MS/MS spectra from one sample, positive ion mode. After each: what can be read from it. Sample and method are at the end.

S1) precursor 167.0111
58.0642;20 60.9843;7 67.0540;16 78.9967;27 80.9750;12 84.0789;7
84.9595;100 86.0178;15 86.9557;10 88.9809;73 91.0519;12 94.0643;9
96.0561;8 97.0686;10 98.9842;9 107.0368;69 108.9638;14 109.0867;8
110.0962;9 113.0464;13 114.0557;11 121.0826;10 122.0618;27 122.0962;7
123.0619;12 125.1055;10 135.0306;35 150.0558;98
Unknown. tR 472 s.

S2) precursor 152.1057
54.9287;3 55.0544;7 [C4H7+ (loss of C5H7NO)] 57.9340;5 58.0651;7 [C3H8N+ (loss of C6H6O)] 67.0538;7 [C5H7+ (loss of C4H7NO)] 72.9370;37
82.0661;14 [C5H8N+ (loss of C4H6O)] 83.0509;3 83.0699;6 83.0848;4 [C6H11+ (loss of C3H3NO)] 91.0534;5 [C7H7+ (loss of C2H7NO)] 95.0738;7
96.0804;16 [C6H10N+ (loss of C3H4O)] 98.9846;11 100.9451;6 105.0453;4 105.0691;7 [C8H9+ (loss of CH5NO)] 107.0854;28 [C8H11+ (loss of CH3NO)]
108.0876;5 109.0878;17 110.0577;3 110.0914;6 113.9634;8 120.0806;4 [C8H10N+ (loss of CH4O)]
124.1123;100 [C8H14N+ (loss of CO)] 125.1163;13 137.0828;3 152.1078;13 [C9H14NO+ precursor]
Ion C9H14NO+, likely [M+H]+ of C9H13NO; structure open. tR 426 s.

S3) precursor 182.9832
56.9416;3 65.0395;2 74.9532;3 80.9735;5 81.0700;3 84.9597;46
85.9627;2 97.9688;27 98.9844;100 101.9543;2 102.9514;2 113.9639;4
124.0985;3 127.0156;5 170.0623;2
Likely inorganic or metal-containing ion. tR 446 s.

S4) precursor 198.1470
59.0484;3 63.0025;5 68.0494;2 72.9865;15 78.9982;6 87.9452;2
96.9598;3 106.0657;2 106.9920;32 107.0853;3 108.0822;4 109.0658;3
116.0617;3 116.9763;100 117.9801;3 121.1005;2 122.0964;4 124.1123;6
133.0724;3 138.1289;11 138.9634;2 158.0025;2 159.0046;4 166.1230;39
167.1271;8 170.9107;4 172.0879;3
The ion is C11H20NO2+. Some main peaks are unassigned, so the spectrum may be mixed. tR 449 s.

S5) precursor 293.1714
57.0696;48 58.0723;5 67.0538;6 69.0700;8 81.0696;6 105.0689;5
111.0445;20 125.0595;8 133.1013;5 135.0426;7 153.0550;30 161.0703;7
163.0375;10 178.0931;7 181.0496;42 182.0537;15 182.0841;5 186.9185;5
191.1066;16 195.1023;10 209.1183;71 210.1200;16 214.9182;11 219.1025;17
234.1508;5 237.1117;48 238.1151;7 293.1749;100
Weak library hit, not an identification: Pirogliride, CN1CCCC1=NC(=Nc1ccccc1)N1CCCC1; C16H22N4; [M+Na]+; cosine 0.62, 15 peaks. Formula candidates: C17H25O4+, score 0.37. Mass differences fit C4H8 to 237.1117. By mass alone: 111.0445 C6H7O2+, 81.0696 C6H9+, 69.0700 C5H9+, 67.0538 C5H7+, 57.0696 C4H9+. tR 439 s.

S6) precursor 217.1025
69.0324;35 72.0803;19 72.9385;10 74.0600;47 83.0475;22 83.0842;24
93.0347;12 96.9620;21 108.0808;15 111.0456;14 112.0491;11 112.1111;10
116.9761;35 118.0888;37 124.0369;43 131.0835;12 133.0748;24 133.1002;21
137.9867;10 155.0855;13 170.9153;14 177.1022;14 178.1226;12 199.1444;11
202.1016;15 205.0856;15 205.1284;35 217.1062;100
By mass alone: 155.0855 C12H11+, 108.0808 C7H10N+. tR 490 s.

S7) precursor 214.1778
58.0649;100 [C3H8N+ (loss of C9H16O2)] 59.0672;8 85.0651;5 [C5H9O+ (loss of C7H15NO)] 87.0633;5 89.9410;5 90.9032;13
91.9011;5 93.0680;6 95.0865;7 [C7H11+ (loss of C5H13NO2)] 97.0648;9 [C6H9O+ (loss of C6H15NO)] 97.0936;5 98.0957;22 [C6H12N+ (loss of C6H12O2)]
105.0700;8 [C8H9+ (loss of C4H15NO2)] 108.9603;7 116.9767;24 120.0237;5 121.1007;73 [C9H13+ (loss of C3H11NO2)] 122.1050;9
123.0837;10 130.0077;7 131.9293;8 138.1302;6 139.1116;27 [C9H15O+ (loss of C3H9NO)] 140.1145;8
156.1384;7 [C9H18NO+ (loss of C3H6O)] 171.1503;5 196.1702;34 [C12H22NO+ (loss of H2O)] 197.1736;9
Ion C12H24NO2+, likely [M+H]+ of C12H23NO2; structure open. tR 469 s.

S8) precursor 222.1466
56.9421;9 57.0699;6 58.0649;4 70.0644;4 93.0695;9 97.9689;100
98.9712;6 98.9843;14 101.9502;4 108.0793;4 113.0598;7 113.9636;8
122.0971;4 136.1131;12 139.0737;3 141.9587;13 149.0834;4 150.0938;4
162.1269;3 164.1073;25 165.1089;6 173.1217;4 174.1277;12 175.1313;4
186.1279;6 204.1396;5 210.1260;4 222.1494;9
Best ion formula, uncertain: C13H20NO2+. Some main peaks are unassigned, so the spectrum may be mixed. tR 475 s.

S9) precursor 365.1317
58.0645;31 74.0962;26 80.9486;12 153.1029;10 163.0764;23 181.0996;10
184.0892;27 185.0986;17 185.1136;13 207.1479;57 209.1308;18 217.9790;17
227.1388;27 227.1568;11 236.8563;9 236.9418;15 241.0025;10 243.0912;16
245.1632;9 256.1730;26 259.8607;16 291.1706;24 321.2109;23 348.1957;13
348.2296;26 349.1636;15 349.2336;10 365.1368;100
By mass alone: 153.1029 C8H13N2O+, 74.0962 C4H12N+, 58.0645 C3H8N+. tR 464 s.

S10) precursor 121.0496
51.0220;1 55.0542;2 56.9646;11 67.0286;14 [C3H3N2+ (loss of C2H2N2)] 68.0479;3 77.0134;2 [C4HN2+ (loss of CH4N2)]
77.0402;1 79.0552;3 80.0494;5 81.0323;3 81.0562;5 81.0699;2
88.0227;2 91.0518;2 94.0397;44 [C4H4N3+ (loss of HCN)] 96.0804;2 107.0738;2 108.0817;2
109.0883;3 121.0509;100 [C5H5N4+ precursor]
Ion C5H5N4+, likely [M+H]+ of C5H4N4; structure open. This scan alone may not settle the call. tR 428 s.
Possible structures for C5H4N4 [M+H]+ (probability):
- Purine, c1ncc2nc[nH]c2n1 0.34
- 1H-pyrrolo[2,3-d]imidazol-5-imine, N=C1C=c2[nH]cnc2=N1 0.05
- 2-(1H-azirin-2-yl)-1,3,5-triazine, C1=C(c2ncncn2)N1 0.04
- 2,4,7,8-tetrazabicyclo[4.2.1]nona-1(8),2,4,6(9)-tetraene, C1=NC=Nc2cc1[nH]n2 0.03
- something else 0.54

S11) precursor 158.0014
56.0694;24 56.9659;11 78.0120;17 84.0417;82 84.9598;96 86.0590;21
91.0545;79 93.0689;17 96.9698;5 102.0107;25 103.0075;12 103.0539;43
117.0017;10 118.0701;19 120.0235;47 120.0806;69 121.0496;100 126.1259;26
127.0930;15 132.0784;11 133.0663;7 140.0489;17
Unknown. tR 464 s.

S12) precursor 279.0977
56.0489;68 [C3H6N+] 57.0692;28 [C4H9+] 61.0114;8 [C2H5S+] 62.9791;6 84.0441;69 [C4H6NO+ (loss of C6H13NO4S)] 84.9624;17
85.0278;5 [C4H5O2+ (loss of C6H14N2O3S)] 86.0813;6 104.0528;100 [C4H10NS+ (loss of C6H9NO5)] 111.0416;10 111.0816;6 133.0316;55 [C5H9O2S+ (loss of C5H10N2O3)]
134.0328;9 149.0234;22 [C8H5O3+ (loss of C2H14N2O2S)] 150.0593;26 [C5H12NO2S+ (loss of C5H7NO3)] 150.0762;17 [C5H12NO4+ (loss of C5H7NOS)] 153.1284;6 [C10H17O+ (loss of H2N2O4S)] 154.9148;8
168.0666;13 [C8H10NO3+ (loss of C2H9NO2S)] 168.0858;7 [C5H14NO5+ (loss of C5H5NS)] 168.1438;15 170.0034;6 194.9327;16 214.9231;7
221.1210;8 223.0953;7 234.1491;6 261.0702;10
Tentatively gamma-Glutamylmethionine, CSCCC(NC(=O)CCC(N)C(=O)O)C(=O)O (C10H18N2O5S, [M+H]+). Class: Carboxylic acids and derivatives. tR 454 s.
Possible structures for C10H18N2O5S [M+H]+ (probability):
- gamma-Glutamylmethionine, CSCCC(NC(=O)CCC(N)C(=O)O)C(=O)O 0.54
- Met-Glu, CSCCC(N)C(=O)NC(CCC(=O)O)C(=O)O 0.05
- something else 0.41

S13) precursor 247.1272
55.0544;3 56.0491;2 72.0809;100 [C4H10N+ valine immonium] 73.0840;4 84.0446;69 [C4H6NO+ (loss of C6H13NO4)] 85.0478;2
118.0862;18 [C5H12NO2+ from *NC(C(=O)O)C(C)C] 130.0495;11 [C5H8NO3+ from *C(=O)CCC(N)C(=O)O] 156.1019;4 [C8H14NO2+ (loss of C2H5NO3)] 184.0976;17 [C9H14NO3+ (loss of CH5NO2)] 185.1003;2 230.1027;2
[M+H]+ of C10H18N2O5, probably gamma-glutamylvaline, CC(C)C(NC(=O)CCC(N)C(=O)O)C(=O)O. Class: Carboxylic acids and derivatives. tR 433 s.
Possible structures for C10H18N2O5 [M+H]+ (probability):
- gamma-glutamylvaline, CC(C)C(NC(=O)CCC(N)C(=O)O)C(=O)O 0.71
- 2-amino-5-[[(1S)-1-carboxybutyl]amino]-5-oxopentanoic acid, CCCC(NC(=O)CCC(N)C(=O)O)C(=O)O 0.04
- something else 0.25

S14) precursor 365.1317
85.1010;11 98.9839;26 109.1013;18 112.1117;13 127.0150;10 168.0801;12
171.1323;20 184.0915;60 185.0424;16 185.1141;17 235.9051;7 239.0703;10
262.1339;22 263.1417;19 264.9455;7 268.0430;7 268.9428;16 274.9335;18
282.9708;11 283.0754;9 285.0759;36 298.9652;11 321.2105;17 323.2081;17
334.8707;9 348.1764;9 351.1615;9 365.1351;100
Best ion formula, uncertain: C20H22NaO5+. This scan alone may not settle the call. tR 436 s.

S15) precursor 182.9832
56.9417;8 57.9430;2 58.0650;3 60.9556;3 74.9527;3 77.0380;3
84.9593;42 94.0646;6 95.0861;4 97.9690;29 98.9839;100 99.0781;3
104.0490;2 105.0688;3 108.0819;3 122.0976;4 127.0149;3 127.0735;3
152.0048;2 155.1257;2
Likely inorganic or metal-containing ion. tR 487 s.

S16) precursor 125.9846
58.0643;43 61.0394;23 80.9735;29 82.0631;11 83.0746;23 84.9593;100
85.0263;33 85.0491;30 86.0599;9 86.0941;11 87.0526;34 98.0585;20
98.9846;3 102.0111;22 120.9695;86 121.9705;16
Unassigned. tR 449 s.

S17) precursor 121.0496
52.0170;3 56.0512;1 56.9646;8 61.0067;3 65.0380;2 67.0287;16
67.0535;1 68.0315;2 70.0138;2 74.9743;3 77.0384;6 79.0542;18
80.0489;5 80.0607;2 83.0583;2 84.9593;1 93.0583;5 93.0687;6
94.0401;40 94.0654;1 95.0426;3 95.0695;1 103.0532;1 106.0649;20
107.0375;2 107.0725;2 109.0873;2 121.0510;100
Best ion formula, uncertain: C5H5N4+. The call may need more than this one scan. tR 454 s.

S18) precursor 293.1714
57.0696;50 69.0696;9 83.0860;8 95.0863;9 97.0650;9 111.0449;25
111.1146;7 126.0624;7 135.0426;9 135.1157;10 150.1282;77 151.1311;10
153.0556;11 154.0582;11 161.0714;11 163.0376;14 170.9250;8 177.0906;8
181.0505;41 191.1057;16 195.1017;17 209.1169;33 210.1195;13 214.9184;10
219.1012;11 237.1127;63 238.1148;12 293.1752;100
Mass differences fit C4H8 to 237.1127. By mass alone: 111.0449 C6H7O2+, 97.0650 C6H9O+, 95.0863 C7H11+, 83.0860 C6H11+, 69.0696 C5H9+, 57.0696 C4H9+. tR 459 s.

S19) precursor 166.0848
58.0644;3 67.0540;7 [C5H7+ (loss of C4H5NO2)] 68.0565;4 77.0392;9 [C6H5+ phenyl] 79.0541;11 [C6H7+ from *c1ccccc1] 84.9597;51
85.0847;4 85.9626;3 91.0543;3 93.0688;11 94.0645;5 [C6H8N+ (loss of C3H4O2)] 97.0650;6 [C6H9O+ (loss of C3H3NO)]
98.0600;4 98.9849;3 103.0543;19 [C8H7+ (loss of CH5NO2)] 104.0597;4 107.0375;5 109.1008;4
111.1033;3 112.0746;5 120.0808;100 [C8H10N+ phenylalanine immonium] 121.0840;14 121.0980;3 122.0606;6 [C7H8NO+ (loss of C2H4O)]
135.0343;4 138.0911;3 148.1126;6 150.0553;9 [C8H8NO2+ (loss of CH4)]
[M+H]+ of C9H11NO2, probably Phenylalanine, NC(Cc1ccccc1)C(=O)O. tR 469 s.
Possible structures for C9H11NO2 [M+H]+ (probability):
- Phenylalanine, NC(Cc1ccccc1)C(=O)O 0.80
- something else 0.20

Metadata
Species: Streptomyces sp.
Sample: material: mycelium; medium: GYM; strain: CBMAI 2043
Data set: Endophytic Streptomyces sp. CBMAI 2043
Tags: Streptomyces, endophytic, Citrus
